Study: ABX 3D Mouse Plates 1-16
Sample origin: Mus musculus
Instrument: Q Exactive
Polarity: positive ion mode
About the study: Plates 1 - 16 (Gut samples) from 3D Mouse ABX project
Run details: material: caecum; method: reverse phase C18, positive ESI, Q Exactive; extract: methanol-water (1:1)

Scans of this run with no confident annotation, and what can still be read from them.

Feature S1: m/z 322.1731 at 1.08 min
322.174 100 C14H25N3NaO4+ (precursor)
209.090 64 C8H14N2NaO3+ loss of C6H11NO
86.097 42 C5H12N+
120.081 29 C8H10N+
110.071 26 C5H8N3+
72.081 22 C4H10N+
144.081 20 C10H10N+ loss of C4H15N2NaO4
129.102 13
84.081 12 C5H10N+
225.121 12 C9H18N2NaO3+ loss of C5H7NO
70.066 10 C4H8N+
175.119 8
84.044 8 C4H6NO+
138.052 8 C5H9NNaO2+ loss of C9H16N2O2
Ion formula probably C14H25N3NaO4+. (p = 0.65)

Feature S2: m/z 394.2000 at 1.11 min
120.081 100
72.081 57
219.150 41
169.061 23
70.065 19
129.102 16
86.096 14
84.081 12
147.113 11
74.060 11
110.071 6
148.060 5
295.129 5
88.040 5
By mass alone: 169.061 C7H9N2O3+, 147.113 C6H15N2O2+, 120.081 C8H10N+, 110.071 C5H8N3+, 88.040 C3H6NO2+, 86.096 C5H12N+, 84.081 C5H10N+, 74.060 C3H8NO+, 72.081 C4H10N+, 70.065 C4H8N+. Ranked ion formulas (unconfirmed): C16H32N3O6S+ (score 0.26, explains 94%). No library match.

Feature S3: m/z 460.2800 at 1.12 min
86.097 100 C5H12N+
72.081 39 C4H10N+
70.065 26 C4H8N+
129.102 25
147.113 25
130.086 23 C6H12NO2+
84.081 16 C5H10N+
173.129 15
201.124 14
173.092 8
84.045 8 C4H6NO+
102.055 8 C4H8NO2+
201.087 8
260.196 7
Ion formula probably C21H44NNaO6P+. The call may need more than this one scan. (p = 0.55)

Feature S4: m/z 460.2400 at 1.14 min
86.097 100 C5H12N+
72.081 46 C4H10N+
129.102 28
147.113 25 C6H15N2O2+
130.086 21 C6H12NO2+
84.081 18 C5H10N+
173.128 17 C8H17N2O2+
173.092 17 C7H13N2O3+
84.044 16 C4H6NO+
201.124 14 C9H17N2O3+
70.066 9 C4H8N+
102.055 9 C4H8NO2+
155.082 9 C7H11N2O2+
187.145 8 C9H19N2O2+
Ion C19H34N5O8+, likely [M+H]+ of C19H33N5O8; structure open. (p = 0.86)

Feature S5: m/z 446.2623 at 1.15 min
86.097 100 C5H12N+
72.081 74 C4H10N+
70.065 62 C4H8N+
446.262 26 C19H36N5O7+ (precursor)
147.113 21 C6H15N2O2+
84.081 20 C5H10N+
129.102 19
130.086 16 C6H12NO2+
199.180 10 C11H23N2O+
201.123 9 C9H17N2O3+
173.129 9 C8H17N2O2+
248.160 9 C10H22N3O4+ loss of C9H14N2O3
143.118 9 C7H15N2O+
110.071 8 C5H8N3+
Ion C19H36N5O7+, likely [M+H]+ of C19H35N5O7; structure open. A better scan would help confirm this. (p = 0.85).
Ranked candidates for C19H35N5O7 [M+H]+: CC(C)CC(NC(=O)C(CO)NC(=O)C(CCC(N)=O)NC(=O)C(N)C(C)C)C(=O)O (in silico): 8%; CCC(C)C(NC(=O)C(CO)NC(=O)C(CCC(N)=O)NC(=O)C(N)C(C)C)C(=O)O (in silico): 4%; other: 88%

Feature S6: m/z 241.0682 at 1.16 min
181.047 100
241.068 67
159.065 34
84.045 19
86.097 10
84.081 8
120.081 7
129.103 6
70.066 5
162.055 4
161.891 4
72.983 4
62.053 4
Precursor loses C2H4O2 to 181.047. By mass alone: 120.081 C8H10N+, 84.045 C4H6NO+, 70.066 C4H8N+. No confident formula. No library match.

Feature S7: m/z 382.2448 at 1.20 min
110.071 100 C5H8N3+
223.156 71 C11H19N4O+ loss of C7H13NO3
189.087 48 C7H13N2O4+ loss of C11H19N3
120.081 46 C8H10N+
217.082 37
72.081 31 C4H10N+
86.097 30 C5H12N+
171.076 29 C7H11N2O3+
251.150 29 C12H19N4O2+ loss of C6H13NO2
166.086 24 C9H12NO2+
178.133 23 C10H16N3+
70.065 22 C4H8N+
74.060 21 C3H8NO+
154.050 19 C7H8NO3+
[M+H]+ of C18H31N5O4; a weak lead is CCC(C)C(NC(=O)C(N)CC(C)C)C(=O)NC(Cc1cnc[nH]1)C(=O)O or something close to it. Likely class: Polypeptides. (p = 0.51)

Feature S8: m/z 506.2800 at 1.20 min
86.097 100 C5H12N+
185.092 27 C8H13N2O3+
72.081 24 C4H10N+
70.065 23 C4H8N+
215.140 14 C10H19N2O3+
84.045 11 C4H6NO+
175.107 10 C7H15N2O3+
129.102 9
286.176 9 C13H24N3O4+
130.086 9 C6H12NO2+
298.178 8
74.060 8 C3H8NO+
91.931 7
203.102 7 C8H15N2O4+
Ion formula probably C21H40N5O9+. (p = 0.65).
Ranked candidates for C21H39N5O9 [M+H]+: CC(C)CC(NC(=O)C(NC(=O)C(N)C(C)O)C(C)O)C(=O)NC(C(=O)NC(C)C(=O)O)C(C)O (in silico): 11%; other: 89%
